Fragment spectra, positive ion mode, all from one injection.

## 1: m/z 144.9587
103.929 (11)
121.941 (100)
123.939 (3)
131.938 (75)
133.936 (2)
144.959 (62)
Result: Reads as inorganic or metal-containing ion. Retention time: 9.6 min.

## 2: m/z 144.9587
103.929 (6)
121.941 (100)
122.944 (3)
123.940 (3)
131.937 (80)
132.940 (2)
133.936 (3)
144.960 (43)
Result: Reads as inorganic or metal-containing ion. Retention time: 9.5 min.

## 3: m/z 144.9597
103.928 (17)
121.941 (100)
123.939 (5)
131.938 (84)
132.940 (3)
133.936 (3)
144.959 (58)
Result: Reads as inorganic or metal-containing ion. Retention time: 9.7 min.

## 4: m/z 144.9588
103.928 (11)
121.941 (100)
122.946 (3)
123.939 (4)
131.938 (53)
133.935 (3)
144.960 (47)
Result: Reads as inorganic or metal-containing ion. Retention time: 9.6 min.

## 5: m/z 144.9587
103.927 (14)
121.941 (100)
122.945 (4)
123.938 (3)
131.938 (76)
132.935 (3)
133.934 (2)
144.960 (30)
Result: Reads as inorganic or metal-containing ion. Retention time: 9.8 min.

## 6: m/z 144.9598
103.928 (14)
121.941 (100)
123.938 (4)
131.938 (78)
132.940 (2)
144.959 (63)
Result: Reads as inorganic or metal-containing ion. Retention time: 9.7 min.

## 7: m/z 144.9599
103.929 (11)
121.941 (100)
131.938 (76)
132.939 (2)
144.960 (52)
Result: Reads as inorganic or metal-containing ion. Retention time: 9.5 min.

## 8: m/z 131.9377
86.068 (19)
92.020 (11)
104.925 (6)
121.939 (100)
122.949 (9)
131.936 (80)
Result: Reads as inorganic or metal-containing ion. A better scan would help confirm this. Retention time: 9.5 min.

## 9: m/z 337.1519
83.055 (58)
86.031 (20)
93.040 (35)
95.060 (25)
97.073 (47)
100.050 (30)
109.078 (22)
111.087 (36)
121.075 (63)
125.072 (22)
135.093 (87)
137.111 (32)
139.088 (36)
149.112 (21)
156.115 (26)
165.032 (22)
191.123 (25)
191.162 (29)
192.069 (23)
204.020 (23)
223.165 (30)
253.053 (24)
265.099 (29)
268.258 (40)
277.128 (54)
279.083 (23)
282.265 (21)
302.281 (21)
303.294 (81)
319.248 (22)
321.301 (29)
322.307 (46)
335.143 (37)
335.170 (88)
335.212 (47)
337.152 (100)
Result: Mass differences fit C2H4O2 to 277.128. Retention time: 9.7 min.

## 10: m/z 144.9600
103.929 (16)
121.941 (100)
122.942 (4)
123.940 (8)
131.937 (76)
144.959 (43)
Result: Reads as inorganic or metal-containing ion. Retention time: 9.7 min.

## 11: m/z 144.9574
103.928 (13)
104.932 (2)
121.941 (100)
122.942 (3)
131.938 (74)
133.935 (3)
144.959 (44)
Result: Reads as inorganic or metal-containing ion. Retention time: 9.5 min.

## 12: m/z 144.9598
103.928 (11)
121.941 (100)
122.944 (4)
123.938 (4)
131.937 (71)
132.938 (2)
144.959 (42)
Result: Reads as inorganic or metal-containing ion. Retention time: 9.6 min.

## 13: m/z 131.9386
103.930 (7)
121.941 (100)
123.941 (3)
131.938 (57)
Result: Reads as inorganic or metal-containing ion. Retention time: 9.6 min.

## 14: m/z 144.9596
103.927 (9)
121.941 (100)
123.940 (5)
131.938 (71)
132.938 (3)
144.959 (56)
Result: Reads as inorganic or metal-containing ion. Retention time: 9.5 min.

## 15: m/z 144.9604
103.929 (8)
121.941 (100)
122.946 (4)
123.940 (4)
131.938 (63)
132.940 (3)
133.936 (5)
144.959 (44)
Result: Reads as inorganic or metal-containing ion. Retention time: 9.8 min.

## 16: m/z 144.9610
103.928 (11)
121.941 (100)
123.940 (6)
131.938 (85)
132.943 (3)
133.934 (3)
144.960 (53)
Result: Reads as inorganic or metal-containing ion. Retention time: 9.5 min.

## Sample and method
MS platform: maXis
Sample metadata: run type: blank
Title: 20200205 FecalKit LCMS Evaluation
Repository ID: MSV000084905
